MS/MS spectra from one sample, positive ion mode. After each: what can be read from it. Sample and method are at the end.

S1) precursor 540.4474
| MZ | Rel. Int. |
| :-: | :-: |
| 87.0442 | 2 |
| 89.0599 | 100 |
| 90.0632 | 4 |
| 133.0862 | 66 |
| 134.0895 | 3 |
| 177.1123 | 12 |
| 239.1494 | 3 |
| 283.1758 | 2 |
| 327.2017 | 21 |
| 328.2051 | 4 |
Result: [M+NH4]+ of C28H58O8; a weak lead is CCCCCCCCCCCCCCOCCOCCOCCOCCOCCOCCOCCO or something close to it. Retention 6.4 min.
Peaks: 327.2017 C14H31O8+
Candidates for C28H58O8 [M+NH4]+, with the chance of each: CCCCCCCCCCCCCCOCCOCCOCCOCCOCCOCCOCCO, p=60%; something else, p=40%

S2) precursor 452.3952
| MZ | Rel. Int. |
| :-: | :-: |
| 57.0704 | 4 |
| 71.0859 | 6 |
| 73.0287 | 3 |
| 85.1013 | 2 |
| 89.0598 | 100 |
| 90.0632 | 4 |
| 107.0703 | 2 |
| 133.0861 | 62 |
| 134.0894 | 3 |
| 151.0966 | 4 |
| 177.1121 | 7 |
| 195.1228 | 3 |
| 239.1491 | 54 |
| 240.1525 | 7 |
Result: [M+NH4]+ of C24H50O6; probably CCCCCCCCCCCCCCOCCOCCOCCOCCOCCO or a near isomer. Retention 6.4 min.
Peaks: 239.1491 C10H23O6+; 151.0966 C6H15O4+; 71.0859 C5H11+
Candidates for C24H50O6 [M+NH4]+, with the chance of each: CCCCCCCCCCCCCCOCCOCCOCCOCCOCCO, p=74%; something else, p=26%

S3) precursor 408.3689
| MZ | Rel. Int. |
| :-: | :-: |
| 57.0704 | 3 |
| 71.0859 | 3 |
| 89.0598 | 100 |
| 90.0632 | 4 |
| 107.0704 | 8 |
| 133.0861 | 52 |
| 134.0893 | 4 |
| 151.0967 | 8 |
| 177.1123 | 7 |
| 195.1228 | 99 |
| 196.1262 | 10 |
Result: [M+NH4]+ of C22H46O5; a weak lead is 2-[2-[2-(2-tetradecoxyethoxy)ethoxy]ethoxy]ethanol, CCCCCCCCCCCCCCOCCOCCOCCOCCO or something close to it. Retention 6.5 min.
Peaks: 195.1228 C8H19O5+; 151.0967 C6H15O4+; 107.0704 C4H11O3+
Candidates for C22H46O5 [M+NH4]+, with the chance of each: 2-[2-[2-(2-tetradecoxyethoxy)ethoxy]ethoxy]ethanol, CCCCCCCCCCCCCCOCCOCCOCCOCCO, p=64%; something else, p=36%

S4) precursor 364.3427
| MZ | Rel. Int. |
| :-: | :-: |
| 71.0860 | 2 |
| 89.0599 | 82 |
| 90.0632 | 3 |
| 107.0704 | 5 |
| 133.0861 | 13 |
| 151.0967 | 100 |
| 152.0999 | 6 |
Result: [M+NH4]+ of C20H42O4; a weak lead is 2-[2-(2-tetradecoxyethoxy)ethoxy]ethanol, CCCCCCCCCCCCCCOCCOCCOCCO or something close to it. Retention 6.5 min.
Peaks: 151.0967 C6H15O4+; 107.0704 C4H11O3+
Candidates for C20H42O4 [M+NH4]+, with the chance of each: 2-[2-(2-tetradecoxyethoxy)ethoxy]ethanol, CCCCCCCCCCCCCCOCCOCCOCCO, p=59%; something else, p=41%

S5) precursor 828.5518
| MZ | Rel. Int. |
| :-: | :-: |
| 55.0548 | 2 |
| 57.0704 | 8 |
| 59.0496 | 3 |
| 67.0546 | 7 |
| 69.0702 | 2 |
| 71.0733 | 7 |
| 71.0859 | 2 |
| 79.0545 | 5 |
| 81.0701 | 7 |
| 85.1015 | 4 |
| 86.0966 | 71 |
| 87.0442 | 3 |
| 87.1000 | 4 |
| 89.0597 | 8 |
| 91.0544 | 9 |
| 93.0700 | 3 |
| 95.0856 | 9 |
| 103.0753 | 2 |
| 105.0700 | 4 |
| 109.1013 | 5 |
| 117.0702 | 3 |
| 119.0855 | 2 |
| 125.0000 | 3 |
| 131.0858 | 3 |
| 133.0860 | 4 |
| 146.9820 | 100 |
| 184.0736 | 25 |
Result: Likely the lipid PC 38:6 (C46H80NO8P, [M+Na]+). Retention 6.5 min.
Peaks: 146.9820 C2H5NaO4P+; 109.1013 C8H13+; 95.0856 C7H11+; 91.0544 C7H7+; 86.0966 C5H12N+; 85.1015 C6H13+; 81.0701 C6H9+; 79.0545 C6H7+; 67.0546 C5H7+; 57.0704 C4H9+

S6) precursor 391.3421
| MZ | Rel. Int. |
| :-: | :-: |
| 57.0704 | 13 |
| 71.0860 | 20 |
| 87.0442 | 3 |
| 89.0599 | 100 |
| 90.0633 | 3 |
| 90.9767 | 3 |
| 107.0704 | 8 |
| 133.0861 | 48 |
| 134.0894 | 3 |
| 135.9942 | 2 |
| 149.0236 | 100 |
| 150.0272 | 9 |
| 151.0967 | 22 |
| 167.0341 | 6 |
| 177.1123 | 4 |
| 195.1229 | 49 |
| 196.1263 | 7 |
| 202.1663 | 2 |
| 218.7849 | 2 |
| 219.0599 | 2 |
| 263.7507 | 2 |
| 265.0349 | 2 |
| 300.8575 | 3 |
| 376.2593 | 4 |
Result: [M+H]+ of C22H46O5; a weak lead is 2-[2-[2-(2-tetradecoxyethoxy)ethoxy]ethoxy]ethanol, CCCCCCCCCCCCCCOCCOCCOCCOCCO or something close to it. Retention 6.5 min.
Peaks: 195.1229 C8H19O5+ (loss of C14H28); 151.0967 C6H15O4+; 107.0704 C4H11O3+; 71.0860 C5H11+; 57.0704 C4H9+
Candidates for C22H46O5 [M+H]+, with the chance of each: 2-[2-[2-(2-tetradecoxyethoxy)ethoxy]ethoxy]ethanol, CCCCCCCCCCCCCCOCCOCCOCCOCCO, p=65%; something else, p=35%

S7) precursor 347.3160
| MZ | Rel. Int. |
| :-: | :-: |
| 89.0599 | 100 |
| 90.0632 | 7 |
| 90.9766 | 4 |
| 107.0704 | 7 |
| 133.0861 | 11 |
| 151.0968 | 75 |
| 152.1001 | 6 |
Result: [M+H]+ of C20H42O4; probably 2-[2-(2-tetradecoxyethoxy)ethoxy]ethanol, CCCCCCCCCCCCCCOCCOCCOCCO or a near isomer. Retention 6.5 min.
Peaks: 151.0968 C6H15O4+ (loss of C14H28); 107.0704 C4H11O3+
Candidates for C20H42O4 [M+H]+, with the chance of each: 2-[2-(2-tetradecoxyethoxy)ethoxy]ethanol, CCCCCCCCCCCCCCOCCOCCOCCO, p=74%; something else, p=26%

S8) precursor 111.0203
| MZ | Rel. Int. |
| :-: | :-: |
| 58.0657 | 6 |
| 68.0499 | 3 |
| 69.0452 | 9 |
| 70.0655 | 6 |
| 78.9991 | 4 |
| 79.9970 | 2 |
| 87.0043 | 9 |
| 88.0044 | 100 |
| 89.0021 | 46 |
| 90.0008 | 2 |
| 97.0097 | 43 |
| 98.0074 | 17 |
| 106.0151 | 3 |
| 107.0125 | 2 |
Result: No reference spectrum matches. Formula: undetermined. Retention 6.5 min.

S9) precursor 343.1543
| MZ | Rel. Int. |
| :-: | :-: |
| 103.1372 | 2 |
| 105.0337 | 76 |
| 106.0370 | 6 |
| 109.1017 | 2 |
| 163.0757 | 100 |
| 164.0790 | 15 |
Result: [M+H]+ of C20H22O5; best candidate, uncertain: Di(propylene glycol) dibenzoate, CC(COCC(C)OC(=O)c1ccccc1)OC(=O)c1ccccc1. Retention 6.5 min.
Peaks: 163.0757 C10H11O2+ (loss of C10H12O3); 105.0337 C7H5O+
Candidates for C20H22O5 [M+H]+, with the chance of each: Di(propylene glycol) dibenzoate, CC(COCC(C)OC(=O)c1ccccc1)OC(=O)c1ccccc1, p=61%; 2-(2-benzoyloxypropoxy)propyl benzoate, CC(COC(=O)c1ccccc1)OCC(C)OC(=O)c1ccccc1, p=11%; 3-(3-benzoyloxypropoxy)propyl benzoate, O=C(OCCCOCCCOC(=O)c1ccccc1)c1ccccc1, p=10%; 2-(1-benzoyloxypropan-2-yloxy)propyl benzoate, CC(COC(=O)c1ccccc1)OC(C)COC(=O)c1ccccc1, p=9%; something else, p=9%

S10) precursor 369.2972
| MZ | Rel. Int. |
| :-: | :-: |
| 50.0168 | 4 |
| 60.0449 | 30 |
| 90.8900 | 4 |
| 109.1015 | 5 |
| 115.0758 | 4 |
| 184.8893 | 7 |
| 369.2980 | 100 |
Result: The ion is C20H42NaO4+. This ion alone may not settle the call. Retention 6.5 min.

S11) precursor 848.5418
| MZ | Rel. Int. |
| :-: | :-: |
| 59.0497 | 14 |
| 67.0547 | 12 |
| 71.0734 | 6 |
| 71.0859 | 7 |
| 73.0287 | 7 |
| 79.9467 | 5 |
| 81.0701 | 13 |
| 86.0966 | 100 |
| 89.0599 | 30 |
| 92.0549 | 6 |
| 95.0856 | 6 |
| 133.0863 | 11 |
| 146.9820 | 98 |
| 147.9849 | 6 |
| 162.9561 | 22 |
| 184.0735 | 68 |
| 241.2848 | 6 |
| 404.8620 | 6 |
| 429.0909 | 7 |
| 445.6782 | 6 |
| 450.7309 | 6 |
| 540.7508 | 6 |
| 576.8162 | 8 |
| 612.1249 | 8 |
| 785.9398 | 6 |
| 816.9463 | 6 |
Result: Tentative composition C45H80NNaO10P+. This ion alone may not settle the call. Retention 6.5 min.
Peaks: 146.9820 C2H5NaO4P+; 95.0856 C7H11+; 86.0966 C5H12N+; 81.0701 C6H9+; 73.0287 C3H5O2+; 71.0859 C5H11+; 67.0547 C5H7+; 59.0497 C3H7O+

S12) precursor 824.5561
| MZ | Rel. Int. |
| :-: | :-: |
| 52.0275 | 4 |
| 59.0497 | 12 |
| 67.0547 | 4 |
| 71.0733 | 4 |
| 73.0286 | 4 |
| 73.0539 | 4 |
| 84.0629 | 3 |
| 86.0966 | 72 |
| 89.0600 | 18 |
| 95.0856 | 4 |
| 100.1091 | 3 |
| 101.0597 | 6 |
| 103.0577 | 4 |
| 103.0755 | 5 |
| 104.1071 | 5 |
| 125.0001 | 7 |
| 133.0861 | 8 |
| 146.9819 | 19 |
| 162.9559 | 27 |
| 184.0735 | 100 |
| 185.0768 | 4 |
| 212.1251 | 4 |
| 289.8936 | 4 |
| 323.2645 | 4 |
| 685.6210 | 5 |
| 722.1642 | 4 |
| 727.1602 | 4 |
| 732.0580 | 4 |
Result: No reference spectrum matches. Formula: undetermined. Low-mass fragments fit 133.0861 C6H13O3+, 103.0755 C5H11O2+, 101.0597 C5H9O2+, 89.0600 C4H9O2+, 86.0966 C5H12N+, 59.0497 C3H7O+. Possible markers: 89.0600 (polyethylene glycol unit). Retention 6.5 min.

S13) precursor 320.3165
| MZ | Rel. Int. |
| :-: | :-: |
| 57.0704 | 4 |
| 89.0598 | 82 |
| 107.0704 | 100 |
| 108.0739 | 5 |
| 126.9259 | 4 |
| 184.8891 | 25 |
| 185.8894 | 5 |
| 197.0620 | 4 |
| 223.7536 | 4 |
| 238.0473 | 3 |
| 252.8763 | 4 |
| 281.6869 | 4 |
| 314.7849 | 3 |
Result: Tentative composition C18H42NO3+. This ion alone may not settle the call. Retention 6.5 min.
Peaks: 107.0704 C4H11O3+; 57.0704 C4H9+

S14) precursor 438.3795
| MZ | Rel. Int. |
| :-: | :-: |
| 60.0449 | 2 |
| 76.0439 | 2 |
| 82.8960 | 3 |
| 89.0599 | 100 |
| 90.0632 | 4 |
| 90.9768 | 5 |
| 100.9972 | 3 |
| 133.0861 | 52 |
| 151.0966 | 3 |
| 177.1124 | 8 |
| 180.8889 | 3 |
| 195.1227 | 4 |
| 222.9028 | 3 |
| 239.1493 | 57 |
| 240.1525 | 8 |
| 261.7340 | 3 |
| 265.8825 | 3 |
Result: Likely formula C23H48O6 ([M+NH4]+, ion C23H52NO6+). Retention 6.6 min.
Peaks: 239.1493 C10H23O6+ (loss of C13H29N)
Candidates for C23H48O6 [M+NH4]+, with the chance of each: 2-[2-[2-[2-(2-tridecoxyethoxy)ethoxy]ethoxy]ethoxy]ethanol, CCCCCCCCCCCCCOCCOCCOCCOCCOCCO, p=13%; CCCCCCCCCCCC(C)OCCOCCOCCOCCOCCO (in silico), p=8%; CCCCCCCC(CCCCC)OCCOCCOCCOCCOCCO, p=3%; something else, p=76%

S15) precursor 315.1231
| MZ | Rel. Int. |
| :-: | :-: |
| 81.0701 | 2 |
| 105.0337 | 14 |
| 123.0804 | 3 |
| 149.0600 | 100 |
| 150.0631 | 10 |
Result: [M+H]+ of C18H18O5, probably Diethylene glycol dibenzoate, O=C(OCCOCCOC(=O)c1ccccc1)c1ccccc1. Retention 6.6 min.
Peaks: 149.0600 C9H9O2+ (piece *CCOC(=O)c1ccccc1); 105.0337 C7H5O+ benzoyl
Candidates for C18H18O5 [M+H]+, with the chance of each: Diethylene glycol dibenzoate, O=C(OCCOCCOC(=O)c1ccccc1)c1ccccc1, p=84%; something else, p=16%

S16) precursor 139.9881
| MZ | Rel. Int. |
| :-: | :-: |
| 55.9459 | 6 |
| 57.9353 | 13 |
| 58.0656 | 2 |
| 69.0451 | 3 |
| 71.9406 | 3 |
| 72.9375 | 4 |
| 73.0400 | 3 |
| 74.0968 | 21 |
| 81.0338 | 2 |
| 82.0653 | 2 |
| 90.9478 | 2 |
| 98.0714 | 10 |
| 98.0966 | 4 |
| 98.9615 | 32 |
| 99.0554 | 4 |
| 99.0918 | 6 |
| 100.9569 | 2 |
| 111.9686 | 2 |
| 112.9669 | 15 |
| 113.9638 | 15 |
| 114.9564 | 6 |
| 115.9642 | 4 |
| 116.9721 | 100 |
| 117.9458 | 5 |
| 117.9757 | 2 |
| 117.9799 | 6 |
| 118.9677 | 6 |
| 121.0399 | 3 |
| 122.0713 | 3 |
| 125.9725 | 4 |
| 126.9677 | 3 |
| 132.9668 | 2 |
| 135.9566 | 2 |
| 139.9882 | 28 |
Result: Likely inorganic or metal-containing ion. Retention 6.6 min.

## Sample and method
Organism or sample type: Mus musculus
Acquired on: Q Exactive
Material: serum
Method: C18 positive mode DDA Q Exactive
Title: Maternal Infant Mouse Antibiotics
